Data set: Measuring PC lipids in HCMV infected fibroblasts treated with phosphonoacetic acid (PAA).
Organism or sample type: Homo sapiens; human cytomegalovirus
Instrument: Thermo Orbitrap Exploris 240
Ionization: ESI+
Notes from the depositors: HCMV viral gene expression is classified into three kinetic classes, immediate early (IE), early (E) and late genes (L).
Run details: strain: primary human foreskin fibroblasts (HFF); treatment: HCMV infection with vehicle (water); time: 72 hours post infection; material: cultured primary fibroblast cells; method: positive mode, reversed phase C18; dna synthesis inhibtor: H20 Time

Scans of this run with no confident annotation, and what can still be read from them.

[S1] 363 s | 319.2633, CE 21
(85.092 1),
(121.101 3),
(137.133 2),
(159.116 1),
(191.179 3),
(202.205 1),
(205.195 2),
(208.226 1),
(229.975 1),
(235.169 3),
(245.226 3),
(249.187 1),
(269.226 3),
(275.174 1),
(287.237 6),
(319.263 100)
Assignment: Ion C21H35O2+, likely [M+H]+ of C21H34O2; structure open.
Peak formulas, by exact mass: 319.263 C21H35O2+ (precursor); 287.237 C20H31O+ loss of CH4O; 269.226 C20H29+ loss of CH6O2; 245.226 C18H29+ loss of C3H6O2; 235.169 C15H23O2+ loss of C6H12; 205.195 C15H25+; 191.179 C14H23+; 159.116 C12H15+; 137.133 C10H17+; 121.101 C9H13+

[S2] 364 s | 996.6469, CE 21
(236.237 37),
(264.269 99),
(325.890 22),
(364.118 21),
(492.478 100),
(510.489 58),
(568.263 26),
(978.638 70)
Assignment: Ion C50H94NO18+, likely [M+H]+ of C50H93NO18; structure open. Likely class: Sphingolipids.
Peak formulas, by exact mass: 978.638 C50H92NO17+ loss of H2O; 510.489 C32H64NO3+; 492.478 C32H62NO2+; 364.118 C21H18NO5+; 264.269 C18H34N+; 236.237 C16H30N+
Structure candidates for C50H93NO18 [M+H]+, most likely first: Gb3Cer d18:0/14:1, CCCCC=CCCCCCCCC(=O)NC(COC1OC(CO)C(OC2OC(CO)C(OC3OC(CO)C(O)C(O)C3O)C(O)C2O)C(O)C1O)C(O)CCCCCCCCCCCCCCC (20%); CCCCCCCCCCCCCC=CC(O)C(COC1OC(CO)C(OC2OC(CO)C(OC3OC(CO)C(O)C(O)C3O)C(O)C2O)C(O)C1O)NC(=O)CCCCCCCCCCCCC (11%); iGb3Cer d18:1/14:0, CCCCCCCCCCCCCC=CC(O)C(COC1OC(CO)C(OC2OC(CO)C(O)C(OC3OC(CO)C(O)C(O)C3O)C2O)C(O)C1O)NC(=O)CCCCCCCCCCCCC (8%); other (61%)

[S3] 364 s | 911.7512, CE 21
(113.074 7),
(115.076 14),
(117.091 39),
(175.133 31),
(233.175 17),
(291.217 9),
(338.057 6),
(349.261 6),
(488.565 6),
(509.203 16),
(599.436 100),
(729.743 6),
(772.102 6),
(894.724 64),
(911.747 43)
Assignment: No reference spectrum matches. No confident formula. Losses from the precursor: NH3 to 894.724.

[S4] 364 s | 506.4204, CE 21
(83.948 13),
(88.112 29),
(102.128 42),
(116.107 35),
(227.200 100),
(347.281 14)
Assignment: Best ion formula, uncertain: C31H56NO4+. A better scan would help confirm this. The spectrum may be mixed.
Peak formulas, by exact mass: 227.200 C14H27O2+; 116.107 C6H14NO+; 102.128 C6H16N+; 88.112 C5H14N+

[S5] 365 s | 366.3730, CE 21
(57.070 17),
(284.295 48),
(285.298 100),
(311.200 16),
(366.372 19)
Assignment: Composition C24H48NO+; not identified further. A better scan would help confirm this. Some main peaks are unassigned, so the spectrum may be mixed.

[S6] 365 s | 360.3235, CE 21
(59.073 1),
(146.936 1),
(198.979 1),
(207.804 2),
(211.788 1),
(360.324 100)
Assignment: Composition C22H43NNaO+; not identified further. Another ion of the same compound would help confirm this.

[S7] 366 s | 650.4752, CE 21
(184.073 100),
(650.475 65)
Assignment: Ion C34H69NO8P+, likely [M+H]+ of C34H68NO8P; structure open. Likely class: Glycerophospholipids.
Peak formulas, by exact mass: 650.475 C34H69NO8P+ (precursor); 184.073 C5H15NO4P+

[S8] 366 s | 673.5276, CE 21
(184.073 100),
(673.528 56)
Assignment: Ion C37H74N2O6P+, likely [M+H]+ of C37H73N2O6P; structure open. Likely class: Sphingolipids.
Peak formulas, by exact mass: 673.528 C37H74N2O6P+ (precursor); 184.073 C5H15NO4P+

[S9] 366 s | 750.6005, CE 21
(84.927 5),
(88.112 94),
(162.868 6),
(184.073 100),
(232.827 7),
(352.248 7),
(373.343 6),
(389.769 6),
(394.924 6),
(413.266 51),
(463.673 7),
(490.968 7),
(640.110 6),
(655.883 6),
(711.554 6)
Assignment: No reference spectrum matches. Formula candidates: C41H85NO8P+ (score 0.50, explains 52%). The first would be C41H84NO8P as [M+H]+. Assuming C41H85NO8P+: assigned ions: 413.266 C19H42O7P+, 352.248 C20H34NO4+, 184.073 C5H15NO4P+, 88.112 C5H14N+. The spectrum may be mixed.

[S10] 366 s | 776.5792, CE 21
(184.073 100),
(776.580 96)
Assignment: Likely the lipid PC 34:1;O (C42H82NO9P, [M+H]+).
Peak formulas, by exact mass: 776.580 C42H83NO9P+ (precursor); 184.073 C5H15NO4P+

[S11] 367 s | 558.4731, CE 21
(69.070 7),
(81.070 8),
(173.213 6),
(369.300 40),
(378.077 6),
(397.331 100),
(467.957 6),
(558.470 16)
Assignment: Best ion formula, uncertain: C32H64NO6+.
Peak formulas, by exact mass: 558.470 C32H64NO6+ (precursor); 397.331 C24H45O4+; 369.300 C22H41O4+; 81.070 C6H9+; 69.070 C5H9+

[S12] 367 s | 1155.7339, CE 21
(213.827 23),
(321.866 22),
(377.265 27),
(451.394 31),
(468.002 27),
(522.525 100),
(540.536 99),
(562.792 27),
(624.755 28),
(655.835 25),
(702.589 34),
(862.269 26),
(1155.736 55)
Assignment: Best ion formula, uncertain: C57H107N2O21+. A better scan would help confirm this. Some main peaks are unassigned, so the spectrum may be mixed.

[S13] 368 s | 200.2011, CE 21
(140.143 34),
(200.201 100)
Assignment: Ion C12H26NO+, likely [M+H]+ of C12H25NO; structure open.
Peak formulas, by exact mass: 200.201 C12H26NO+ (precursor); 140.143 C9H18N+ loss of C3H8O

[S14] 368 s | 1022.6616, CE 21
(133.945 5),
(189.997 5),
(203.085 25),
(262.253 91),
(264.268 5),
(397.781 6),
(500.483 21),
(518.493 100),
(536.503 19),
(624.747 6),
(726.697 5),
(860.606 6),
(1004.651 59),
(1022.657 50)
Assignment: [M+H]+ of C52H95NO18; a weak lead is CCCCCCCCCC=CCCC=CC(O)C(COC1OC(CO)C(OC2OC(CO)C(OC3OC(CO)C(O)C(O)C3O)C(O)C2O)C(O)C1O)NC(=O)CCCCCCCCCCCCCCC or something close to it. Likely class: Sphingolipids.
Peak formulas, by exact mass: 1022.657 C52H96NO18+ (precursor); 1004.651 C52H94NO17+ loss of H2O; 726.697 C45H92NO5+; 518.493 C34H64NO2+; 500.483 C34H62NO+; 264.268 C18H34N+; 262.253 C18H32N+; 203.085 C16H11+; 189.997 C5H4NO7+
Structure candidates for C52H95NO18 [M+H]+, most likely first: CCCCCCCCCC=CCCC=CC(O)C(COC1OC(CO)C(OC2OC(CO)C(OC3OC(CO)C(O)C(O)C3O)C(O)C2O)C(O)C1O)NC(=O)CCCCCCCCCCCCCCC (31%); CCCCCCCCCCCCCCCCCCCCCCCC=CCCC=CC(O)C(COC1OC(CO)C(OC2OC(CO)C(OC3OC(CO)C(O)C(O)C3O)C(O)C2O)C(O)C1O)NC(C)=O (5%); CCCCCCCCCCCCCCCCCCCCCCC=CCCC=CC(O)C(COC1OC(CO)C(OC2OC(CO)C(OC3OC(CO)C(O)C(O)C3O)C(O)C2O)C(O)C1O)NC(=O)CC (4%); other (60%)

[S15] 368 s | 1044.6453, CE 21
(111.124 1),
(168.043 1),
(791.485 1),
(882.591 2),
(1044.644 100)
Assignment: [M+Na]+ of C52H95NO18; a weak lead is CCCCCCCCCC=CCCC=CC(O)C(COC1OC(CO)C(OC2OC(CO)C(OC3OC(CO)C(O)C(O)C3O)C(O)C2O)C(O)C1O)NC(=O)CCCCCCCCCCCCCCC or something close to it. Likely class: Sphingolipids. Another ion of the same compound would help confirm this.
Peak formulas, by exact mass: 1044.644 C52H95NNaO18+ (precursor); 882.591 C46H85NNaO13+; 168.043 C9H7NNaO+

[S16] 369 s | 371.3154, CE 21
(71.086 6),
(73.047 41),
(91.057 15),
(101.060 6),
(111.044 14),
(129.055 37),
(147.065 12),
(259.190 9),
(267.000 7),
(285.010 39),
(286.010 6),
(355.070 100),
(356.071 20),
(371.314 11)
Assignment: Composition C22H43O4+; not identified further. Some main peaks are unassigned, so the spectrum may be mixed.

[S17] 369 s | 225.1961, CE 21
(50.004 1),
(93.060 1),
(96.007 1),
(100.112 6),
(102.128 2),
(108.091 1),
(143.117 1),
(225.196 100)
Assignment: [M+H]+ of C13H24N2O, probably Dicyclohexylurea, O=C(NC1CCCCC1)NC1CCCCC1. Likely class: Organic carbonic acids and derivatives.
Peak formulas, by exact mass: 225.196 C13H25N2O+ (precursor); 143.117 C7H15N2O+ loss of C6H10; 102.128 C6H16N+; 100.112 C6H14N+
Structure candidates for C13H24N2O [M+H]+, most likely first: Dicyclohexylurea, O=C(NC1CCCCC1)NC1CCCCC1 (89%); other (11%)

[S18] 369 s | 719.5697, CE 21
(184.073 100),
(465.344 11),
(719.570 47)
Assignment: Ion C39H80N2O7P+, likely [M+H]+ of C39H79N2O7P; structure open.
Peak formulas, by exact mass: 719.570 C39H80N2O7P+ (precursor); 465.344 C23H50N2O5P+; 184.073 C5H15NO4P+

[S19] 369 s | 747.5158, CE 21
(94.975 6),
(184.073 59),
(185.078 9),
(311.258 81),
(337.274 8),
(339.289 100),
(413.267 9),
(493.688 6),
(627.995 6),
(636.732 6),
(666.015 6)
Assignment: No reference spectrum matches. Formula candidates: C42H71N2O9+ (score 0.33, explains 68%).
